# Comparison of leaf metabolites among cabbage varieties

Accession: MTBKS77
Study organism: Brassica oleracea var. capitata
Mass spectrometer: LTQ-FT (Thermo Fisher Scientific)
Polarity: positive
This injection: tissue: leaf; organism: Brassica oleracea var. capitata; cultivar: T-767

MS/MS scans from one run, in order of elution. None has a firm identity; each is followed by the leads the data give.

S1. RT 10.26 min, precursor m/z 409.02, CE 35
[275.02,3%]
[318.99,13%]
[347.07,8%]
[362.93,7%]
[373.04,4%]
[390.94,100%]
Reads as inorganic or metal-containing ion. This scan alone may not settle the call. (p = 0.78)

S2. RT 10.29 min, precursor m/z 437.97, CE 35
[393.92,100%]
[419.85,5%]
Reads as inorganic or metal-containing ion. This scan alone may not settle the call. (p = 0.78)

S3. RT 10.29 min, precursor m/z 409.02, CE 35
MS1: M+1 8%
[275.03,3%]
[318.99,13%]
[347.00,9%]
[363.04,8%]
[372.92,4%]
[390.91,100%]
Reads as inorganic or metal-containing ion. This scan alone may not settle the call. (p = 0.78)

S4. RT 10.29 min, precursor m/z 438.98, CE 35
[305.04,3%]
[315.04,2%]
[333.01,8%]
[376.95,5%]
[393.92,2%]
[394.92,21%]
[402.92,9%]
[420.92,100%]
Reads as inorganic or metal-containing ion. (p = 0.80)

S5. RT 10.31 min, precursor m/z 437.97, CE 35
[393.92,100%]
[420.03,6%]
Reads as inorganic or metal-containing ion. This scan alone may not settle the call. (p = 0.78)

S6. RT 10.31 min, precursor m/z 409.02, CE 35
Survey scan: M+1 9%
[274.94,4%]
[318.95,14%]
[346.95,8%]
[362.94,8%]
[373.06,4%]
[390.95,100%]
Reads as inorganic or metal-containing ion. This scan alone may not settle the call. (p = 0.78)

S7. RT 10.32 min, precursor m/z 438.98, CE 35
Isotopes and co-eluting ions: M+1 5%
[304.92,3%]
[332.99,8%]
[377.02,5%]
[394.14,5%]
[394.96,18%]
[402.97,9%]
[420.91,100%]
Reads as inorganic or metal-containing ion. This scan alone may not settle the call. (p = 0.78)

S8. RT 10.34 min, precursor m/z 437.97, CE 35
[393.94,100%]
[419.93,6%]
Reads as inorganic or metal-containing ion. This scan alone may not settle the call. (p = 0.78)

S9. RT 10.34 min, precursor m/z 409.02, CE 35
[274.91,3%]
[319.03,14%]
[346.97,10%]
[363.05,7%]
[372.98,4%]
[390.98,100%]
Reads as inorganic or metal-containing ion. (p = 0.80)

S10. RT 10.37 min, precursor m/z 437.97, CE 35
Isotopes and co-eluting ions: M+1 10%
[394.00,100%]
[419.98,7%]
Reads as inorganic or metal-containing ion. This scan alone may not settle the call. (p = 0.78)

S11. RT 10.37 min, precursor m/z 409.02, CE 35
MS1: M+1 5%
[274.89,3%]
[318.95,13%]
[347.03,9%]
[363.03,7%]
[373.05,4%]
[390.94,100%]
Reads as inorganic or metal-containing ion. This scan alone may not settle the call. (p = 0.78)

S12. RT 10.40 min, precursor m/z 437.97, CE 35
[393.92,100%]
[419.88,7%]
Reads as inorganic or metal-containing ion. This scan alone may not settle the call. (p = 0.78)

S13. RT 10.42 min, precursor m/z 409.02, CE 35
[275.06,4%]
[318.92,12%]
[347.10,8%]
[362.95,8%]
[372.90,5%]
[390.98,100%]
Reads as inorganic or metal-containing ion. This scan alone may not settle the call. (p = 0.78)

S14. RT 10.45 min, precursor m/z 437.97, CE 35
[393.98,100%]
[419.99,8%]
Reads as inorganic or metal-containing ion. (p = 0.65)

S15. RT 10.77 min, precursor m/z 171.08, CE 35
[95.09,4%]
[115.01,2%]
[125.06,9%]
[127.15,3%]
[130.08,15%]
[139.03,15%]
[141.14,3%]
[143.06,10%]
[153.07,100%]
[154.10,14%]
Best ion formula, uncertain: C7H11N2O3+. (p = 0.55)

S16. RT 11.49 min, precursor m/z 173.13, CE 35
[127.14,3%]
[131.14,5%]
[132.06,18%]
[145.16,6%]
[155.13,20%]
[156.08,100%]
The ion is C8H17N2O2+. This scan alone may not settle the call. The spectrum may be mixed.

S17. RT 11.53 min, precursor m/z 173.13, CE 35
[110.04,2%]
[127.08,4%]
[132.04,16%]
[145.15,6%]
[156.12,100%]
Ion C8H17N2O2+, likely [M+H]+ of C8H16N2O2; structure open. This scan alone may not settle the call. (p = 0.75)

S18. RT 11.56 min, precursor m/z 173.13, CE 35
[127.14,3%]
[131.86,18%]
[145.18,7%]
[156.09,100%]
The ion is C8H17N2O2+. This scan alone may not settle the call.

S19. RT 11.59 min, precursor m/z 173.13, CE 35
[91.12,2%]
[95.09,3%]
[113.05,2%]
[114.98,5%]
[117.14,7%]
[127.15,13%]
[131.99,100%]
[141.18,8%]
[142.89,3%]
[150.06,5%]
Best ion formula, uncertain: C8H17N2O2+. This scan alone may not settle the call.

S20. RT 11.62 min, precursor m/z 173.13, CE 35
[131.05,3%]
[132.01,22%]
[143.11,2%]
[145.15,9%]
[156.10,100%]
Best ion formula, uncertain: C8H17N2O2+.

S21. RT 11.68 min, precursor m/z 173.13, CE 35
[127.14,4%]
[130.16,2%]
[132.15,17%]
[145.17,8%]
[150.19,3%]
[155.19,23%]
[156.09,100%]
Best ion formula, uncertain: C8H17N2O2+. This scan alone may not settle the call.

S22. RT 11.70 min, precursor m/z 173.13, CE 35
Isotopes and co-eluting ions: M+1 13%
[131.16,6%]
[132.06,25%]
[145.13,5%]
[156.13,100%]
Best ion formula, uncertain: C8H17N2O2+. This scan alone may not settle the call.

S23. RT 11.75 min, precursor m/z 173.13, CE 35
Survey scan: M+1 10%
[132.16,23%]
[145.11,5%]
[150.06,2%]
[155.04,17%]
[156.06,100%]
Best ion formula, uncertain: C8H17N2O2+. This scan alone may not settle the call.

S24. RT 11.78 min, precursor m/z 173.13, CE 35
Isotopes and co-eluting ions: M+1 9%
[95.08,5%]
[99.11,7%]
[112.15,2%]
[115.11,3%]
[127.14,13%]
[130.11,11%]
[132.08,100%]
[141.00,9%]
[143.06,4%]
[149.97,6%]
Best ion formula, uncertain: C8H17N2O2+. This scan alone may not settle the call.

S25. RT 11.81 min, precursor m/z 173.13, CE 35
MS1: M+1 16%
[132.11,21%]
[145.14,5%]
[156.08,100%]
Best ion formula, uncertain: C8H17N2O2+. This scan alone may not settle the call.
